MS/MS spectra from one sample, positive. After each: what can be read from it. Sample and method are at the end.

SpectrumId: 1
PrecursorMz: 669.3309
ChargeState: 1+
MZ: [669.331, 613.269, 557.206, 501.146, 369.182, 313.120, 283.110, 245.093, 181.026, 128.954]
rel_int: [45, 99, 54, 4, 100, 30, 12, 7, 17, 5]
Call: Neutral losses: C4H8 to 613.269. Formula candidates: C34H55O9P2+ (score 0.14, explains 96%). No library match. RT 8.9 min.

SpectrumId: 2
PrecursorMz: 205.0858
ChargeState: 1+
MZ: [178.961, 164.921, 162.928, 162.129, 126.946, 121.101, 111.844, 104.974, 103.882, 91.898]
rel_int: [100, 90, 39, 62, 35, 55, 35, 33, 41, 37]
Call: Reads as inorganic or metal-containing ion. A better scan would help confirm this. Confidence 0.78. RT 9.0 min.

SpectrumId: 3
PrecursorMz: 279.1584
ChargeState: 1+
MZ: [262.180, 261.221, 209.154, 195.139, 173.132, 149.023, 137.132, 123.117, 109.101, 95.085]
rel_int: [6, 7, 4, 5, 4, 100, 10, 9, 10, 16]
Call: Ion C16H23O4+, likely [M+H]+ of C16H22O4; structure open. Confidence 0.93. RT 9.1 min.
Candidates for C16H22O4 [M+H]+, with the chance of each: Dibutyl phthalate, CCCCOC(=O)c1ccccc1C(=O)OCCCC: 0.30; Diisobutyl phthalate, CC(C)COC(=O)c1ccccc1C(=O)OCC(C)C: 0.07; MEHP, CCCCC(CC)COC(=O)c1ccccc1C(=O)O: 0.05; other: 0.58
Peaks: m/z 95.085 C7H11+; m/z 109.101 C8H13+; m/z 123.117 C9H15+; m/z 137.132 C10H17+; m/z 149.023 C8H5O3+; m/z 173.132 C13H17+; m/z 195.139 C12H19O2+; m/z 209.154 C13H21O2+

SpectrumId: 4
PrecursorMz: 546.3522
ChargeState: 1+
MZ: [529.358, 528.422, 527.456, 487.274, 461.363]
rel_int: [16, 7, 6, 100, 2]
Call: The ion is C26H54NNaO7P+. A better scan would help confirm this. Much of the strong signal is not assigned to this ion. RT 9.2 min.

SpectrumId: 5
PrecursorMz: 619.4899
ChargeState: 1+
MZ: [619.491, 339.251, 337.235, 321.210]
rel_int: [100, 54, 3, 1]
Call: Ion formula probably C36H68NaO6+. A better scan would help confirm this. Confidence 0.71. RT 9.5 min.
Peaks: m/z 337.235 C18H34NaO4+; m/z 339.251 C18H36NaO4+; m/z 619.491 precursor

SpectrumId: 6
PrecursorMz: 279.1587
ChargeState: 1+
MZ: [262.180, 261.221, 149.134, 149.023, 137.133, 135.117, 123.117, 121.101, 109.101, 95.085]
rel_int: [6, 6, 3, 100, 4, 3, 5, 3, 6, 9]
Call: Tentatively Dibutyl phthalate, CCCCOC(=O)c1ccccc1C(=O)OCCCC or a related isomer (C16H22O4, [M+H]+). Confidence 0.50. RT 9.5 min.
Candidates for C16H22O4 [M+H]+, with the chance of each: Dibutyl phthalate, CCCCOC(=O)c1ccccc1C(=O)OCCCC: 0.50; Diisobutyl phthalate, CC(C)COC(=O)c1ccccc1C(=O)OCC(C)C: 0.07; MEHP, CCCCC(CC)COC(=O)c1ccccc1C(=O)O: 0.05; other: 0.38
Peaks: m/z 95.085 C7H11+; m/z 109.101 C8H13+; m/z 123.117 C9H15+; m/z 149.023 C8H5O3+

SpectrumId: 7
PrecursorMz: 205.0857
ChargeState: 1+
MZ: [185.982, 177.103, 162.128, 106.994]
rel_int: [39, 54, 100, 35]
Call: Ion formula probably C12H13O3+. A better scan would help confirm this. RT 9.6 min.

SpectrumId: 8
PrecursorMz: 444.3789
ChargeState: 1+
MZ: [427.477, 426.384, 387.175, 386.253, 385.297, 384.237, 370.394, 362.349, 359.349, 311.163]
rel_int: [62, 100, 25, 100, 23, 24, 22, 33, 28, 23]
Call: Ion formula probably C24H50N3O4+. A better scan would help confirm this. Much of the strong signal is not assigned to this ion. RT 9.7 min.

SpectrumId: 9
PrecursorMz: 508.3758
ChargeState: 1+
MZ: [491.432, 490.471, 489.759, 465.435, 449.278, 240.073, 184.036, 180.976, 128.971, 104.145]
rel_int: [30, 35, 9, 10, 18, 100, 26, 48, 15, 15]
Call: Ion formula probably C26H55NO6P+. A better scan would help confirm this. RT 9.8 min.

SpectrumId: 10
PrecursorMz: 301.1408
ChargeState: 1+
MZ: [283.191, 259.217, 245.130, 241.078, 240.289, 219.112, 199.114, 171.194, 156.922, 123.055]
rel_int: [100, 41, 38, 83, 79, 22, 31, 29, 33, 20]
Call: Ion formula probably C16H22NaO4+. A better scan would help confirm this. Much of the strong signal is not assigned to this ion. RT 9.9 min.

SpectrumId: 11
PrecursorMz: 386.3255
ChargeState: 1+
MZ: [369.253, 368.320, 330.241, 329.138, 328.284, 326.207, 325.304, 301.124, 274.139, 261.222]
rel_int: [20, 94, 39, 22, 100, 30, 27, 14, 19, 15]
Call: The ion is C22H44NO4+. RT 9.9 min.

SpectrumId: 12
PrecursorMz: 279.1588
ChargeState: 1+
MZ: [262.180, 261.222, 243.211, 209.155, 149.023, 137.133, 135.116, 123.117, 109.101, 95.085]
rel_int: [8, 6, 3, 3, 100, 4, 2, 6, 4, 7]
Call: Tentatively Dibutyl phthalate, CCCCOC(=O)c1ccccc1C(=O)OCCCC or a related isomer (C16H22O4, [M+H]+). Confidence 0.50. RT 9.9 min.
Candidates for C16H22O4 [M+H]+, with the chance of each: Dibutyl phthalate, CCCCOC(=O)c1ccccc1C(=O)OCCCC: 0.50; Diisobutyl phthalate, CC(C)COC(=O)c1ccccc1C(=O)OCC(C)C: 0.07; MEHP, CCCCC(CC)COC(=O)c1ccccc1C(=O)O: 0.05; other: 0.38
Peaks: m/z 95.085 C7H11+; m/z 109.101 C8H13+; m/z 123.117 C9H15+; m/z 149.023 C8H5O3+

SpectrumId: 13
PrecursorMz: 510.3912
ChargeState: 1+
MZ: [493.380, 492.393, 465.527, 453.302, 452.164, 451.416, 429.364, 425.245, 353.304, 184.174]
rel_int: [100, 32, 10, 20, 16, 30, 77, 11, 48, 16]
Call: Ion formula probably C26H57NO6P+. A better scan would help confirm this. Much of the strong signal is not assigned to this ion. RT 10.0 min.

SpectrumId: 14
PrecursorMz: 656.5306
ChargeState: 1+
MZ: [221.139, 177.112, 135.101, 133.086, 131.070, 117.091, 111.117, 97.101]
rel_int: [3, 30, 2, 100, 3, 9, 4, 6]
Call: Tentatively CCCCCCCCCCCCCCCCOCCOCCOCCOCCOCCOCCOCCOCCOCCO or a related isomer (C34H70O10, [M+NH4]+). Class: Organooxygen compounds. Confidence 0.63. RT 10.1 min.
Candidates for C34H70O10 [M+NH4]+, with the chance of each: CCCCCCCCCCCCCCCCOCCOCCOCCOCCOCCOCCOCCOCCOCCO: 0.63; other: 0.37
Peaks: m/z 97.101 C7H13+; m/z 111.117 C8H15+; m/z 117.091 C6H13O2+

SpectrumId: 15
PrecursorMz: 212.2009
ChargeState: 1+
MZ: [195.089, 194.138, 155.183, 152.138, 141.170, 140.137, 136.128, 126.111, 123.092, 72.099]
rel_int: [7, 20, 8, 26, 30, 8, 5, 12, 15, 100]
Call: Ion formula probably C13H26NO+. A better scan would help confirm this. Much of the strong signal is not assigned to this ion. RT 10.1 min.

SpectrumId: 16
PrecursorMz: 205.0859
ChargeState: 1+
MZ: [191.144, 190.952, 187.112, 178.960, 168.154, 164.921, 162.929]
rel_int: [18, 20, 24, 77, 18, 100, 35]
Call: Reads as inorganic or metal-containing ion. Confidence 0.80. RT 10.2 min.

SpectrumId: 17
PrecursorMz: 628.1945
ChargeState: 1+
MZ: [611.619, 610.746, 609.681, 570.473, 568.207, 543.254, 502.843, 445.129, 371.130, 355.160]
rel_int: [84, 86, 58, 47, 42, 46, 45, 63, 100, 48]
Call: Reads as siloxane background ion. A better scan would help confirm this. Confidence 0.93. RT 10.2 min.

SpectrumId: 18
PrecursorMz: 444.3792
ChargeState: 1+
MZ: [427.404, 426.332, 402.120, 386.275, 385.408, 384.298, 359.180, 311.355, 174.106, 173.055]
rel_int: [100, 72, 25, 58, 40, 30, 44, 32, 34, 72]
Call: Reads as siloxane background ion. A better scan would help confirm this. Confidence 0.93. RT 10.3 min.

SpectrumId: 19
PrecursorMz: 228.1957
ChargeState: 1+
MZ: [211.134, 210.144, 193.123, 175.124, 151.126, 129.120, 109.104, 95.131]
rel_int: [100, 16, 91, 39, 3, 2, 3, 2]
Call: The ion is C13H26NO2+. A better scan would help confirm this. Much of the strong signal is not assigned to this ion. RT 10.3 min.

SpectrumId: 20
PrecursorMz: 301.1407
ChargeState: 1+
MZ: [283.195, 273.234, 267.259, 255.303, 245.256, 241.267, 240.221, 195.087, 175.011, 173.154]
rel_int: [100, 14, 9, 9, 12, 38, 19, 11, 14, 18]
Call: The ion is C16H22NaO4+. Another ion of the same compound would help confirm this. Much of the strong signal is not assigned to this ion. RT 10.3 min.

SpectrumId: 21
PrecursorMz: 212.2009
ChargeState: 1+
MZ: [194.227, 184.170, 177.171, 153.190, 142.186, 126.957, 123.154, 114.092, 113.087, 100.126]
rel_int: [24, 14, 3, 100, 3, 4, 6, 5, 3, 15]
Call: Ion formula probably C13H26NO+. A better scan would help confirm this. Much of the strong signal is not assigned to this ion. RT 10.5 min.

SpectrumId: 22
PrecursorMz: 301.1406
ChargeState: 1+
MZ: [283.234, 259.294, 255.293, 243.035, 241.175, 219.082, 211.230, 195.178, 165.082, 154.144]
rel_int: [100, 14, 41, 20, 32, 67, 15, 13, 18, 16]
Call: Ion formula probably C16H22NaO4+. A better scan would help confirm this. Much of the strong signal is not assigned to this ion. RT 10.7 min.

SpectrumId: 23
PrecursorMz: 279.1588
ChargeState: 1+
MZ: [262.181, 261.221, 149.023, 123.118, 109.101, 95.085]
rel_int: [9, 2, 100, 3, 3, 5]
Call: Ion C16H23O4+, likely [M+H]+ of C16H22O4; structure open. Confidence 0.96. RT 10.8 min.
Candidates for C16H22O4 [M+H]+, with the chance of each: Dibutyl phthalate, CCCCOC(=O)c1ccccc1C(=O)OCCCC: 0.30; Diisobutyl phthalate, CC(C)COC(=O)c1ccccc1C(=O)OCC(C)C: 0.11; MEHP, CCCCC(CC)COC(=O)c1ccccc1C(=O)O: 0.07; Octyl hydrogen phthalate, CCCCCCCCOC(=O)c1ccccc1C(=O)O: 0.05; other: 0.47
Peaks: m/z 95.085 C7H11+; m/z 149.023 C8H5O3+

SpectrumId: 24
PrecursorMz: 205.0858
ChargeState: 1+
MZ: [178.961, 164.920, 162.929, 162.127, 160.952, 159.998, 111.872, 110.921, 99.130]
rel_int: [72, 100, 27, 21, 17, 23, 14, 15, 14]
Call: Reads as inorganic or metal-containing ion. Confidence 0.80. RT 10.8 min.

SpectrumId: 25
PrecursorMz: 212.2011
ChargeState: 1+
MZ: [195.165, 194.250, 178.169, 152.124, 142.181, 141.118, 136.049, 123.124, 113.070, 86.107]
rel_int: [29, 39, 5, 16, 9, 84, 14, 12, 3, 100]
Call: Ion formula probably C13H26NO+. A better scan would help confirm this. Much of the strong signal is not assigned to this ion. RT 10.9 min.

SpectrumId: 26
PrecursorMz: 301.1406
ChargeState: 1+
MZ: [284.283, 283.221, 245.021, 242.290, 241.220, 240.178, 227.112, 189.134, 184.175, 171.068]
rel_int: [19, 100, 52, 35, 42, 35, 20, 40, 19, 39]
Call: The ion is C16H22NaO4+. Another ion of the same compound would help confirm this. Much of the strong signal is not assigned to this ion. RT 11.2 min.

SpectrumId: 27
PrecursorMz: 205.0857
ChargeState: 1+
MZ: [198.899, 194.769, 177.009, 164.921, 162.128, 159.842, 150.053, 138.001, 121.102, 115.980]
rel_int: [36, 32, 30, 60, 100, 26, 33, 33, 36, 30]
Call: Ion formula probably C12H13O3+. A better scan would help confirm this. RT 11.2 min.

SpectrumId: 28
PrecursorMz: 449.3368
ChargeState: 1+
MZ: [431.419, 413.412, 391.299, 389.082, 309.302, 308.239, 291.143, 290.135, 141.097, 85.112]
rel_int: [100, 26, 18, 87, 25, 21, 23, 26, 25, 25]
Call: Ion formula probably C26H45N2O4+. A better scan would help confirm this. Much of the strong signal is not assigned to this ion. RT 11.6 min.

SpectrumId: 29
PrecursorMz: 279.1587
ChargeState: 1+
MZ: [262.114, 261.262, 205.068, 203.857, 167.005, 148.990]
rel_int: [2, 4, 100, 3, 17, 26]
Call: The ion is C16H23O4+. A better scan would help confirm this. Much of the strong signal is not assigned to this ion. RT 11.6 min.

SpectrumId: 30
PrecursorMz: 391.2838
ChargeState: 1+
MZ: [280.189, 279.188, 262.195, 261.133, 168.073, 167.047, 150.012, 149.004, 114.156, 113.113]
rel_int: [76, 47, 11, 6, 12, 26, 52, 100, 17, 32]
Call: Ion formula probably C24H39O4+. A better scan would help confirm this. Much of the strong signal is not assigned to this ion. RT 11.7 min.

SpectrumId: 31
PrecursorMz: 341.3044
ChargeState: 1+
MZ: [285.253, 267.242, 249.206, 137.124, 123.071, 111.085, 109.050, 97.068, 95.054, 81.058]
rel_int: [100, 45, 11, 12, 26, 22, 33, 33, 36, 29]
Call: The ion is C21H41O3+. A better scan would help confirm this. Much of the strong signal is not assigned to this ion. RT 11.7 min.

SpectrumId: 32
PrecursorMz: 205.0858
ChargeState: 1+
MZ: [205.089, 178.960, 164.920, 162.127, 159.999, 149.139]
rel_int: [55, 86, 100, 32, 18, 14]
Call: Reads as inorganic or metal-containing ion. A better scan would help confirm this. Confidence 0.78. RT 11.8 min.

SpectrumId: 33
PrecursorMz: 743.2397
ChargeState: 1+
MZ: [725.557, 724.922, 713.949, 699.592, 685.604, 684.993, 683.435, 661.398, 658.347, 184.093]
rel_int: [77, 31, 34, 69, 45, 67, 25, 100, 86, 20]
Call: Ion formula probably C33H43O19+. A better scan would help confirm this. Much of the strong signal is not assigned to this ion. RT 11.9 min.

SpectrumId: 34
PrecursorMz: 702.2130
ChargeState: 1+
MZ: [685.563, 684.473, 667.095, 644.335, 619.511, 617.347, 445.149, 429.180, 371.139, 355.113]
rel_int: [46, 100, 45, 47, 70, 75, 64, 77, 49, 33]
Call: Reads as siloxane background ion. A better scan would help confirm this. Confidence 0.93. RT 11.9 min.

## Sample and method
Source: Homo sapiens
Acquired on: LTQ Velos ETD
Study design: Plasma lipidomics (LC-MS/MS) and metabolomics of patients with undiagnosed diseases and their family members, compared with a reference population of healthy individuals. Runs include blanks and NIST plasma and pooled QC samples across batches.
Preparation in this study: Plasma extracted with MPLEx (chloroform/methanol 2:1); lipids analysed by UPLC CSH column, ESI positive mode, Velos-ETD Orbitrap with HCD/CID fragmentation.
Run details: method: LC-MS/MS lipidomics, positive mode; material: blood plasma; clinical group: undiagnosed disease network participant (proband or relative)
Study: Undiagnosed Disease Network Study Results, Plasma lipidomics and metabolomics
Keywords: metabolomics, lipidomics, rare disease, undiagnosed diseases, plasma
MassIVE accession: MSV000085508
